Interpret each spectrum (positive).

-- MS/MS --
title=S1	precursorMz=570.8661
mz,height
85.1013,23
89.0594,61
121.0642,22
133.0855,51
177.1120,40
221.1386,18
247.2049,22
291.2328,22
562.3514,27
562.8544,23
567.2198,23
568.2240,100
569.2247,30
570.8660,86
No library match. No confident formula. Fragments with one fitting formula: 89.0594 C4H9O2+, 85.1013 C6H13+. It comes off at 6.2 min.

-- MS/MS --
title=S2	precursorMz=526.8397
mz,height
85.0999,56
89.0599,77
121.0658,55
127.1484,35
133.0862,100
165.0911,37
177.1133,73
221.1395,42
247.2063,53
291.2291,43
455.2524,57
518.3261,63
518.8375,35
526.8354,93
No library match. No confident formula. Fragments with one fitting formula: 133.0862 C6H13O3+, 127.1484 C9H19+, 89.0599 C4H9O2+. It comes off at 6.2 min.

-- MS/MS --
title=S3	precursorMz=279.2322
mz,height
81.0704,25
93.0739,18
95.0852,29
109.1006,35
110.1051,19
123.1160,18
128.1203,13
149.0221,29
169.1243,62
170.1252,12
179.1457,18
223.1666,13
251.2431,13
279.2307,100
The ion is C18H31O2+. Some main peaks are unassigned, so the spectrum may be mixed. It comes off at 6.2 min.

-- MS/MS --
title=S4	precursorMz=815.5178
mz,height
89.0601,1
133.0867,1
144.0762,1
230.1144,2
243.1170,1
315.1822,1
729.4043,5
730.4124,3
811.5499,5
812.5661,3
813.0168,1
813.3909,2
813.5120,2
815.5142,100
Best ion formula, uncertain: C41H76NaO14+. Another ion of the same compound would help confirm this. It comes off at 6.3 min.

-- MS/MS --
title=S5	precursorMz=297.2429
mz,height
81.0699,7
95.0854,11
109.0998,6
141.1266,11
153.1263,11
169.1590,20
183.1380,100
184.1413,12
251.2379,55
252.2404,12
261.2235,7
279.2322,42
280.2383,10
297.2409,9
Ion C18H33O3+, likely [M+H]+ of C18H32O3; structure open. It comes off at 6.3 min.
Peaks:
  81.0699 = C6H9+
  95.0854 = C7H11+
  141.1266 = C9H17O+
  169.1590 = C11H21O+
  183.1380 = C11H19O2+
  251.2379 = C17H31O+ (loss of CH2O2)
  279.2322 = C18H31O2+ (loss of H2O)
  297.2409 = precursor

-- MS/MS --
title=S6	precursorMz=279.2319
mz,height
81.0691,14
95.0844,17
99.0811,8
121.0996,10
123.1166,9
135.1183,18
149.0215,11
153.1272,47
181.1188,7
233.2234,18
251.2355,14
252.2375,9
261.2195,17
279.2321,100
The ion is C18H31O2+. A better scan would help confirm this. It comes off at 6.3 min.

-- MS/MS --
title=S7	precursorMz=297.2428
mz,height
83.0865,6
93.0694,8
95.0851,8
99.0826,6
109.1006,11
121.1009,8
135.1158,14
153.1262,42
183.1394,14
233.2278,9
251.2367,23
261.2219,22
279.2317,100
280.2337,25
Ion C18H33O3+, likely [M+H]+ of C18H32O3; structure open. It comes off at 6.3 min.
Peaks:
  83.0865 = C6H11+
  93.0694 = C7H9+
  95.0851 = C7H11+
  109.1006 = C8H13+
  121.1009 = C9H13+
  251.2367 = C17H31O+ (loss of CH2O2)
  261.2219 = C18H29O+ (loss of 2 H2O)
  279.2317 = C18H31O2+ (loss of H2O)

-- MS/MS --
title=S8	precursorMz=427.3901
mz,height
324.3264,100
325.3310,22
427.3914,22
Tentatively carboxymethyl-dimethyl-[3-(octadecanoylamino)propyl]azanium, CCCCCCCCCCCCCCCCCC(=O)NCCC[N+](C)(C)CC(=O)[O-] or a related isomer (C25H50N2O3, [M+H]+). It comes off at 6.3 min.
Peaks:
  324.3264 = C21H42NO+
  427.3914 = precursor
Candidates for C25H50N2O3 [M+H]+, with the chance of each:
  carboxymethyl-dimethyl-[3-(octadecanoylamino)propyl]azanium, CCCCCCCCCCCCCCCCCC(=O)NCCC[N+](C)(C)CC(=O)[O-] 0.69
  CC(C)CCCCCCCCCCCCCCC(=O)NCCC[N+](C)(C)CC(=O)[O-] 0.06
  something else 0.25

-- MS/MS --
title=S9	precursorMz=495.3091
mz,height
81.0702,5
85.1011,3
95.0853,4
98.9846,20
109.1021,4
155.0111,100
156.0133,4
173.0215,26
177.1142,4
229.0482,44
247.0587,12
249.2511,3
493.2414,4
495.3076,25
Likely the lipid LPG O-18:2 (C24H47O8P, [M+H]+). It comes off at 6.3 min.
Peaks:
  81.0702 = C6H9+
  95.0853 = C7H11+
  98.9846 = H4O4P+
  109.1021 = C8H13+
  155.0111 = C3H8O5P+
  173.0215 = C3H10O6P+
  229.0482 = C6H14O7P+
  247.0587 = C6H16O8P+
  495.3076 = precursor

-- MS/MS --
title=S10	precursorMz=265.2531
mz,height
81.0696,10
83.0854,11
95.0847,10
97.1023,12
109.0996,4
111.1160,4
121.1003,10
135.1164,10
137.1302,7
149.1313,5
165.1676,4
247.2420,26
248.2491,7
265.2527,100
The ion is C18H33O+. A better scan would help confirm this. It comes off at 6.3 min.
Peaks:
  81.0696 = C6H9+
  83.0854 = C6H11+
  95.0847 = C7H11+
  111.1160 = C8H15+
  121.1003 = C9H13+
  135.1164 = C10H15+
  247.2420 = C18H31+ (loss of H2O)
  265.2527 = precursor

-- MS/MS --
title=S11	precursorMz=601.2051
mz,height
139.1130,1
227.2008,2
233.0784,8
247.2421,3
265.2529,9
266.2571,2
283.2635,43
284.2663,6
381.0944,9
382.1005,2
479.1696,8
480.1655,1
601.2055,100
Best ion formula, uncertain: C32H34NaO10+. A better scan would help confirm this. It comes off at 6.4 min.

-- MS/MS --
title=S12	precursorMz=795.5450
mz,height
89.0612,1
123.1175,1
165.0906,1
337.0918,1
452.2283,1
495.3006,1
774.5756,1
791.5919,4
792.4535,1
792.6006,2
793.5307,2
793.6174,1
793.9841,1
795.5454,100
Best ion formula, uncertain: C39H80NaO14+. Another ion of the same compound would help confirm this. It comes off at 6.4 min.

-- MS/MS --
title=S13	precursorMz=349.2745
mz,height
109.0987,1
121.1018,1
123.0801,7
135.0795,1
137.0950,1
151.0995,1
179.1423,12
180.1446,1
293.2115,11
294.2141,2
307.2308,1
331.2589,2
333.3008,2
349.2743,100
Ion C22H37O3+, likely [M+H]+ of C22H36O3; structure open. A better scan would help confirm this. It comes off at 6.4 min.
Peaks:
  121.1018 = C9H13+
  123.0801 = C8H11O+
  179.1423 = C12H19O+
  293.2115 = C18H29O3+ (loss of C4H8)
  349.2743 = precursor
Candidates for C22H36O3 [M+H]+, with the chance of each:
  12,15-Epoxy-13,14-dimethyleicosa-10,12,14-trienoic acid, CCCCCc1oc(C=CCCCCCCCCC(=O)O)c(C)c1C 0.45
  10-(4-octylfuran-3-yl)dec-8-enoic acid, CCCCCCCCc1cocc1CC=CCCCCCCC(=O)O 0.04
  something else 0.51

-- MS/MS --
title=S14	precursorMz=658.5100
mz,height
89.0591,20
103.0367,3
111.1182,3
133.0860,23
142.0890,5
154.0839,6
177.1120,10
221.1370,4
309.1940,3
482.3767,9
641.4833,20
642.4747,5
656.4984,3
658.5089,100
Ion C33H72NO11+, likely [M+NH4]+ of C33H68O11; structure open. Likely class: Organooxygen compounds. It comes off at 6.4 min.
Peaks:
  89.0591 = C4H9O2+
  133.0860 = C6H13O3+
  177.1120 = C8H17O4+
  309.1940 = C17H27NO4+•
  641.4833 = C33H69O11+ (loss of NH3)
  658.5089 = precursor
Candidates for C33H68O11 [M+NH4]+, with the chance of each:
  C13-Alcohol-10-ethoxylate, CCCCCCCCCCCCCOCCOCCOCCOCCOCCOCCOCCOCCOCCOCCO 0.14
  something else 0.86

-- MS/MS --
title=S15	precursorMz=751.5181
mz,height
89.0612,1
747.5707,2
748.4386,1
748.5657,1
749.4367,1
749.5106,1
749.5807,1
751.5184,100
Best ion formula, uncertain: C37H76NaO13+. Another ion of the same compound would help confirm this. It comes off at 6.5 min.

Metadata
Organism or sample type: Homo sapiens
MS platform: maXis
Preparation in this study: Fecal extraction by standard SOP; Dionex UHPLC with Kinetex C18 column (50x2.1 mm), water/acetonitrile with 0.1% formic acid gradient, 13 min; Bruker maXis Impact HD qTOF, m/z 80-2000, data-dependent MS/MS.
This injection: material: feces
Title: Danone fermentation study
